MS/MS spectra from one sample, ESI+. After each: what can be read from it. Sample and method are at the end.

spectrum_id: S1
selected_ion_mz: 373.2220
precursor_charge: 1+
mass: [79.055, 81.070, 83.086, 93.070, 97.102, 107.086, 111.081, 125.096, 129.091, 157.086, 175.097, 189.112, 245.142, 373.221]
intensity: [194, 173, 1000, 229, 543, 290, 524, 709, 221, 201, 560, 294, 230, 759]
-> Ranked ion formulas (unconfirmed): C19H33O7+, score 0.87. If right, neutral C19H32O7, [M+H]+. Under C19H33O7+: assigned ions: 189.112 C9H17O4+, 175.097 C8H15O4+, 157.086 C8H13O3+, 129.091 C7H13O2+, 125.096 C8H13O+, 111.081 C7H11O+, 107.086 C8H11+, 97.102 C7H13+, 93.070 C7H9+, 83.086 C6H11+, 81.070 C6H9+, 79.055 C6H7+. RT 3.6 min.

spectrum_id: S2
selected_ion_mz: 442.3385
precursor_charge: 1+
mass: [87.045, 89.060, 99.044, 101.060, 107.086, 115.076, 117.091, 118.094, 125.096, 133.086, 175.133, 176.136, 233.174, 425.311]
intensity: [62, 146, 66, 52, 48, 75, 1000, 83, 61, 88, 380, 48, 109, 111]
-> Likely PPG (7), CC(O)COC(C)COC(C)COC(C)COC(C)COC(C)COC(C)CO or a close isomer (C21H44O8, [M+NH4]+). Class: Organooxygen compounds. RT 3.6 min.
Chance of each structure for C21H44O8 [M+NH4]+: PPG (7), CC(O)COC(C)COC(C)COC(C)COC(C)COC(C)COC(C)CO, p=44%; OCCCOCCCOCCCOCCCOCCCOCCCOCCCO, p=10%; CC(O)COCC(C)OCC(C)OCC(C)OCC(C)OCC(C)OCC(C)O, p=7%; other, p=39%
Peak assignments: m/z 425.311 C21H45O8+ loss of NH3; m/z 233.174 C12H25O4+; m/z 175.133 C9H19O3+; m/z 125.096 C8H13O+; m/z 117.091 C6H13O2+; m/z 115.076 C6H11O2+; m/z 107.086 C8H11+; m/z 101.060 C5H9O2+; m/z 99.044 C5H7O2+; m/z 89.060 C4H9O2+; m/z 87.045 C4H7O2+

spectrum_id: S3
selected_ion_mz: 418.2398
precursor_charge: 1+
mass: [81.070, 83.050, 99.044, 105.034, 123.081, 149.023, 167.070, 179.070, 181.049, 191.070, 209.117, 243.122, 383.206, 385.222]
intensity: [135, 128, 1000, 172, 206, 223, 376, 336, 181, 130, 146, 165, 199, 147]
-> Fragments with one fitting formula: 123.081 C8H11O+, 99.044 C5H7O2+, 83.050 C5H7O+, 81.070 C6H9+. RT 3.6 min.

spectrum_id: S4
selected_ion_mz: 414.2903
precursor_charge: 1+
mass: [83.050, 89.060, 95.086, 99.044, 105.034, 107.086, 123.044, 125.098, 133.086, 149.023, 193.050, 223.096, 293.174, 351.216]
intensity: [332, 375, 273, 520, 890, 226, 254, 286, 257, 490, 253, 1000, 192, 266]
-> Fragments with one fitting formula: 123.044 C7H7O2+, 107.086 C8H11+, 99.044 C5H7O2+, 95.086 C7H11+, 89.060 C4H9O2+, 83.050 C5H7O+. Commonly read as 89.060 (polyethylene glycol unit), though other structures fit. RT 3.5 min.

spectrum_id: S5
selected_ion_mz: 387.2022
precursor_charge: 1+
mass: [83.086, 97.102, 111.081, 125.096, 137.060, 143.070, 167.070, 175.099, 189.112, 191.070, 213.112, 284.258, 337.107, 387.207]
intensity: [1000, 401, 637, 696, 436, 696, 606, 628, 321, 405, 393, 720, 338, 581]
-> Fragments with one fitting formula: 143.070 C7H11O3+, 125.096 C8H13O+, 111.081 C7H11O+, 97.102 C7H13+, 83.086 C6H11+. RT 3.6 min.

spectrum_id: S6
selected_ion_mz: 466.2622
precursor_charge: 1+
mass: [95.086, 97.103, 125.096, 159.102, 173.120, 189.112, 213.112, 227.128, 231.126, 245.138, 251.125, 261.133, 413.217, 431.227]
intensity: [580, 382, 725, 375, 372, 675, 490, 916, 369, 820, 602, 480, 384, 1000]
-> Tentative composition C21H40NO10+. RT 3.6 min.
Peak assignments: m/z 431.227 C21H35O9+ loss of H2O + NH3; m/z 413.217 C21H33O8+ loss of 2 H2O + NH3; m/z 261.133 C12H21O6+; m/z 245.138 C12H21O5+; m/z 231.126 C14H17NO2+•; m/z 227.128 C12H19O4+; m/z 213.112 C11H17O4+; m/z 189.112 C9H17O4+; m/z 173.120 C12H15N+•; m/z 159.102 C8H15O3+; m/z 125.096 C8H13O+; m/z 95.086 C7H11+

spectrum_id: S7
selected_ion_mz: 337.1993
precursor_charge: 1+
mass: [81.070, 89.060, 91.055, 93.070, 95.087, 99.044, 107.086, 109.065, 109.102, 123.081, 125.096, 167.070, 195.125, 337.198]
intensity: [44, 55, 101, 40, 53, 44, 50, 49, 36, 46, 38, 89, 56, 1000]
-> Fragments with one fitting formula: 125.096 C8H13O+, 123.081 C8H11O+, 109.102 C8H13+, 109.065 C7H9O+, 107.086 C8H11+, 99.044 C5H7O2+, 93.070 C7H9+, 91.055 C7H7+, 89.060 C4H9O2+, 81.070 C6H9+. Commonly read as 91.055 (benzyl or tropylium), 89.060 (polyethylene glycol unit), though other structures fit. RT 3.6 min.

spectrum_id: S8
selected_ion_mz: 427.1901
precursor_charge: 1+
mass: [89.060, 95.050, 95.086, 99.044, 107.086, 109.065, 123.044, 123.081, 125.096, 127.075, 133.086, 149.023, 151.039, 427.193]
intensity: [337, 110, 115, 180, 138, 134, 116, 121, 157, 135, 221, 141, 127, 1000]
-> Fragments with one fitting formula: 127.075 C7H11O2+, 125.096 C8H13O+, 123.081 C8H11O+, 123.044 C7H7O2+, 109.065 C7H9O+, 107.086 C8H11+, 99.044 C5H7O2+, 95.086 C7H11+, 95.050 C6H7O+, 89.060 C4H9O2+. Commonly read as 89.060 (polyethylene glycol unit), though other structures fit. RT 3.6 min.

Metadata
Listed for the study as a whole: Homo sapiens, environmental samples
Instrument: Orbitrap (Q-Exactive)
Preparation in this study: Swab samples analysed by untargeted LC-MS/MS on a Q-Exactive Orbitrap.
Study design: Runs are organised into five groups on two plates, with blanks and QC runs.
Material: swab
